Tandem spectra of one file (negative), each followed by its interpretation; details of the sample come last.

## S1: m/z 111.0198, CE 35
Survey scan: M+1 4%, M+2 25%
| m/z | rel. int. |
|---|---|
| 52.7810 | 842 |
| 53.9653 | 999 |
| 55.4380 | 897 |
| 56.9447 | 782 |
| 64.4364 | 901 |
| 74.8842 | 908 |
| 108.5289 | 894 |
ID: Best ion formula, uncertain: C4H3N2O2-. Possibly formed in the source. Some main peaks are unassigned, so the spectrum may be mixed. RT 3.8 min.

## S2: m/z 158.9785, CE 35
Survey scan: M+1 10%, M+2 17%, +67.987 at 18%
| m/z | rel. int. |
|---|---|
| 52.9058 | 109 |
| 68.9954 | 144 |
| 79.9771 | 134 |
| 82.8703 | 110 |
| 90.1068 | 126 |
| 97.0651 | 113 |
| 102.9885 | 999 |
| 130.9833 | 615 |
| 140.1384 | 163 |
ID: Reads as magnesium adduct ion (MgC3H3O6-). A better scan would help confirm this. RT 3.8 min.

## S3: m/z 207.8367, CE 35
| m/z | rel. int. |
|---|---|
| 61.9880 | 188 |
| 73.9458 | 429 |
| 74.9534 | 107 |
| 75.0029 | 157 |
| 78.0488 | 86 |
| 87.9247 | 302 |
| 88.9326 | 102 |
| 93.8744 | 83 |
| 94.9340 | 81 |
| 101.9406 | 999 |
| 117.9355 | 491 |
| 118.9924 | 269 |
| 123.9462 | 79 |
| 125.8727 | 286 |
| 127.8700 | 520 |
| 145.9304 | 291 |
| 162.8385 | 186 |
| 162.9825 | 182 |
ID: Reads as inorganic or metal-containing ion. The spectrum may be mixed. RT 3.9 min.

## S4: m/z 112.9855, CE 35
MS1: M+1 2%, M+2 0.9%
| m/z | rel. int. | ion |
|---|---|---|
| 68.9955 | 999 | CF3- (CO2 lost) |
| 84.9903 | 28 |  |
ID: Likely Trifluoroacetic acid, O=C(O)C(F)(F)F (C2HF3O2, [M-H]-). Likely class: Carboxylic acids and derivatives. RT 3.9 min.
Structure candidates for C2HF3O2 [M-H]-, most likely first: Trifluoroacetic acid, O=C(O)C(F)(F)F (0.79); other (0.21)

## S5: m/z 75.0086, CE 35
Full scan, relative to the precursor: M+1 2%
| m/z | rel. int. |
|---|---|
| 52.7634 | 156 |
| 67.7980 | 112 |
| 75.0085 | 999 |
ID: Ion formula C2H3O3-; adduct and structure open. A better scan would help confirm this. RT 3.9 min.

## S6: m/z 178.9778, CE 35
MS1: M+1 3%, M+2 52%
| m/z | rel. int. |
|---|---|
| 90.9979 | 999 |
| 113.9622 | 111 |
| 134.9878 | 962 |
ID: Reads as inorganic or metal-containing ion. A better scan would help confirm this. RT 3.9 min.

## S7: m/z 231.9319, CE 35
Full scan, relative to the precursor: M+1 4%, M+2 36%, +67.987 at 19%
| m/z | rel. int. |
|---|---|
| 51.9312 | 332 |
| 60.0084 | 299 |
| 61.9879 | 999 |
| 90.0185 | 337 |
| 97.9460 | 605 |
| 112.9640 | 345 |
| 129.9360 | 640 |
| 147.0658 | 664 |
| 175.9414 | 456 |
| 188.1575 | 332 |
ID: Reads as inorganic or metal-containing ion. RT 3.9 min.

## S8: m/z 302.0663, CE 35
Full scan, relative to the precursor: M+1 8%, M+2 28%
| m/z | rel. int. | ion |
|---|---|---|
| 92.0249 | 29 |  |
| 135.0309 | 999 | C5H3N4O- |
| 267.0734 | 822 |  |
ID: Best ion formula, uncertain: C10H13ClN5O4-. RT 3.9 min.
Structure candidates for C10H13N5O4 [M+Cl]-, most likely first: NC1C(O)C(CO)OC1n1cnc2c(=O)[nH]cnc21 (0.15); NC1C(CO)OC(n2cnc3c(=O)[nH]cnc32)C1O (0.07); NC1C(O)C(CO)OC1n1cnc2cnc(=O)[nH]c21 (0.03); other (0.75)

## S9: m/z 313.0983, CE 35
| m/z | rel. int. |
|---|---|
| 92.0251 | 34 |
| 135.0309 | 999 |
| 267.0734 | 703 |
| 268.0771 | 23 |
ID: Best ion formula, uncertain: C11H14N5O6-. What was isolated is the M+1 isotope of that ion. The spectrum may be mixed. RT 3.9 min.

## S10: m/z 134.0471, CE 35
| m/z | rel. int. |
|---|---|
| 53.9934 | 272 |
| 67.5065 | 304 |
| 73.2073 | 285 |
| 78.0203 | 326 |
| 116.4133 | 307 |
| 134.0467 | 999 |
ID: Best ion formula, uncertain: C5H4N5-. A better scan would help confirm this. Some main peaks are unassigned, so the spectrum may be mixed. RT 3.9 min.

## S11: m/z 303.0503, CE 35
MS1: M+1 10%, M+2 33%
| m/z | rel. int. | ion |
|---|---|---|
| 92.0251 | 24 |  |
| 135.0309 | 999 | C5H3N4O- |
| 267.0733 | 758 | C10H11N4O5- (HCl lost) |
ID: Likely Inosine, O=c1nc[nH]c2c1ncn2C1OC(CO)C(O)C1O (C10H12N4O5, [M+Cl]-). RT 3.9 min.
Structure candidates for C10H12N4O5 [M+Cl]-, most likely first: Inosine, O=c1nc[nH]c2c1ncn2C1OC(CO)C(O)C1O (0.78); other (0.22)

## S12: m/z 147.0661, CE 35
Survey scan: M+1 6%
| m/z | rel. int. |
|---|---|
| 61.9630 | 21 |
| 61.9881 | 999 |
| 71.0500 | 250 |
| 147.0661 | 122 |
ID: Ion formula C6H11O4-; adduct and structure open. A better scan would help confirm this. Some main peaks are unassigned, so the spectrum may be mixed. RT 3.9 min.

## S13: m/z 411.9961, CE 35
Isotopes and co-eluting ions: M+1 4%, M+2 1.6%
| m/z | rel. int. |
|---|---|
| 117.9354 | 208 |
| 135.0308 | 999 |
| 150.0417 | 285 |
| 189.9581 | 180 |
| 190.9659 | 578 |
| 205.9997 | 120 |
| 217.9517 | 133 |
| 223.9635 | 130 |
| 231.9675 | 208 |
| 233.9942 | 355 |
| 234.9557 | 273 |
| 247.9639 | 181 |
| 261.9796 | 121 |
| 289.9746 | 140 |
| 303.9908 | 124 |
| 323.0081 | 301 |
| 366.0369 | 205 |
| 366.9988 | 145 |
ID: Formula: undetermined. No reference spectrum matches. RT 3.9 min.

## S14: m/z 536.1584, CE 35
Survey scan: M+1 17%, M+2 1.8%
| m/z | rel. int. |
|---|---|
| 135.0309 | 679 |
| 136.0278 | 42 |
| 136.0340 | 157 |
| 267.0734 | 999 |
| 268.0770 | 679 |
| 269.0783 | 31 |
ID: Ion formula C20H23N8O10-; adduct and structure open. What was isolated is the M+1 isotope of that ion. RT 3.9 min.

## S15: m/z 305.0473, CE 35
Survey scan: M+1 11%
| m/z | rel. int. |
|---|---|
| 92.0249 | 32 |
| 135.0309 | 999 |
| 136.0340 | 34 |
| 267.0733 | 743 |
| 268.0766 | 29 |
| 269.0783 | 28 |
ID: Likely Inosine, O=c1nc[nH]c2c1ncn2C1OC(CO)C(O)C1O (C10H12N4O5, [M+Cl]-). What was isolated is the M+2 isotope of that ion. RT 3.9 min.

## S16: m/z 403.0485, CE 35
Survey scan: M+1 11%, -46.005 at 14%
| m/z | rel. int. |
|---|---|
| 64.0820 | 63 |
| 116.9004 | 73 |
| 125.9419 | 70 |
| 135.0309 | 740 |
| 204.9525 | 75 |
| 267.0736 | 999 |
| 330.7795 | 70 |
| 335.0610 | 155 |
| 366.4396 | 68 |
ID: Formula candidates: C14H16ClN4O6S-, score 0.12. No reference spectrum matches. RT 3.9 min.

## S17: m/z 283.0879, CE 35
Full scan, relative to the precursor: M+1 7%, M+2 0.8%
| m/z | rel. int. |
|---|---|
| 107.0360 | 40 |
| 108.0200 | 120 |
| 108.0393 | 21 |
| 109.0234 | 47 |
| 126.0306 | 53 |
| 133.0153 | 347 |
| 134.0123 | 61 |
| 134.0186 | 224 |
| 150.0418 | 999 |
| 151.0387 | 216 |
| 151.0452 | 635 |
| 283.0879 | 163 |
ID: [M-H]- of C10H13N5O5; best candidate, uncertain: Guanosine, Nc1nc2c(ncn2C2OC(CO)C(O)C2O)c(=O)[nH]1. What was isolated is the M+1 isotope of that ion. RT 4.0 min.

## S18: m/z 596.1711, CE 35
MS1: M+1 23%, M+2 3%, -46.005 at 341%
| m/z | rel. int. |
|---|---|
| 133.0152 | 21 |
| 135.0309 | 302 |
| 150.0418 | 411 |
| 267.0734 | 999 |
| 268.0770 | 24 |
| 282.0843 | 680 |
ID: Formula: undetermined. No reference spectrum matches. RT 4.0 min.

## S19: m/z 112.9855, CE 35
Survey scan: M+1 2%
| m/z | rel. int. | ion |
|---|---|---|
| 61.7582 | 22 |  |
| 68.9955 | 999 | CF3- (CO2 lost) |
| 74.7726 | 21 |  |
ID: Likely Trifluoroacetic acid, O=C(O)C(F)(F)F (C2HF3O2, [M-H]-). Likely class: Carboxylic acids and derivatives. A better scan would help confirm this. RT 4.0 min.
Structure candidates for C2HF3O2 [M-H]-, most likely first: Trifluoroacetic acid, O=C(O)C(F)(F)F (0.77); other (0.23)

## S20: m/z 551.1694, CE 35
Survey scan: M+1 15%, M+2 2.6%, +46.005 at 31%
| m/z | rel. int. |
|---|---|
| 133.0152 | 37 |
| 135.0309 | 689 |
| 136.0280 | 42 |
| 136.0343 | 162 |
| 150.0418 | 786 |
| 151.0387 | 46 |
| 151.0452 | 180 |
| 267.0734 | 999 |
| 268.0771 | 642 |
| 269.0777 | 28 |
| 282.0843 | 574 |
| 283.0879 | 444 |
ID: Formula: undetermined. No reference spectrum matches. RT 4.0 min.

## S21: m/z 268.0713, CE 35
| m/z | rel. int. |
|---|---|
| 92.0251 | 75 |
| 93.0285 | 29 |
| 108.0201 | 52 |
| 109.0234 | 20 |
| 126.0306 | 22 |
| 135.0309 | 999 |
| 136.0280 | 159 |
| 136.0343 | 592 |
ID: Formula: undetermined. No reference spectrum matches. The spectrum may be mixed. RT 4.0 min.

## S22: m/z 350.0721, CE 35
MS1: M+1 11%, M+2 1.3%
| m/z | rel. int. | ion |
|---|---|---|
| 107.0361 | 25 |  |
| 108.0201 | 45 | C4H2N3O- |
| 133.0153 | 182 |  |
| 150.0418 | 999 | C5H4N5O- |
| 151.0451 | 20 |  |
| 282.0843 | 620 | C10H12N5O5- (CHNaO2 lost) |
| 283.0878 | 25 |  |
ID: [M-H+HCOONa]- of C10H13N5O5; a weak lead is Guanosine, Nc1nc2c(ncn2C2OC(CO)C(O)C2O)c(=O)[nH]1 or something close to it. This ion alone may not settle the call. RT 4.0 min.

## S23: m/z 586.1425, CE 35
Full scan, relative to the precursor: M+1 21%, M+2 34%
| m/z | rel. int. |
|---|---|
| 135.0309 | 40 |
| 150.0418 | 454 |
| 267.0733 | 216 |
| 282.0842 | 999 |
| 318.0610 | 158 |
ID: Formula: undetermined. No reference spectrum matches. RT 4.0 min.

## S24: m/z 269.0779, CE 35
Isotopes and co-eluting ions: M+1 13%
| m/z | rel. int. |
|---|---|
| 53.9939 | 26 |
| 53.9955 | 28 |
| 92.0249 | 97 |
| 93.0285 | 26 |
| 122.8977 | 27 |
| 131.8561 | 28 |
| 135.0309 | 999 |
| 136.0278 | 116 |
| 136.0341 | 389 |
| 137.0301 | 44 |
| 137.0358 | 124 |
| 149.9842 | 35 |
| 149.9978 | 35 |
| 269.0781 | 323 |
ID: Formula: undetermined. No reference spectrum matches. RT 4.0 min.

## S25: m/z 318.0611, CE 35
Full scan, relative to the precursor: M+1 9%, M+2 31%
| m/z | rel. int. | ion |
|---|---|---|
| 108.0201 | 36 |  |
| 133.0153 | 181 |  |
| 150.0418 | 999 | C5H4N5O- |
| 282.0843 | 565 | C10H12N5O5- (HCl lost) |
ID: Likely Guanosine, Nc1nc2c(ncn2C2OC(CO)C(O)C2O)c(=O)[nH]1 (C10H13N5O5, [M+Cl]-). Likely class: Purine nucleosides. RT 4.0 min.
Structure candidates for C10H13N5O5 [M+Cl]-, most likely first: Guanosine, Nc1nc2c(ncn2C2OC(CO)C(O)C2O)c(=O)[nH]1 (0.87); other (0.13)

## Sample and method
Organism or sample type: Vibrio cholerae
Instrument: Thermo Fusion Orbitrap
Material: bacterial cells
Strain: N16961 background
Method: rp neg
Run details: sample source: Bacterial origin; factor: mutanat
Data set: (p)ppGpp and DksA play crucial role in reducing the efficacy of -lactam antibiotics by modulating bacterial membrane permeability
